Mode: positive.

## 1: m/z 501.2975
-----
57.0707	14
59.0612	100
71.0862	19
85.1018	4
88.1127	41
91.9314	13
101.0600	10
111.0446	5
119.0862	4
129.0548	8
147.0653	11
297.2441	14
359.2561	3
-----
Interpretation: Tentative composition C26H46O7P+. Another ion of the same compound would help confirm this. Much of the strong signal is not assigned to this ion. tR 2.7 min.

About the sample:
Organism or sample type: Homo sapiens
Mass spectrometer: Q-Exactive
Preparation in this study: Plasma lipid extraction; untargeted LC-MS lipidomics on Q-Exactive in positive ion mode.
Clinical group: early-stage lung cancer
Material: plasma
Method: positive mode LC-MS, Q-Exactive
Study: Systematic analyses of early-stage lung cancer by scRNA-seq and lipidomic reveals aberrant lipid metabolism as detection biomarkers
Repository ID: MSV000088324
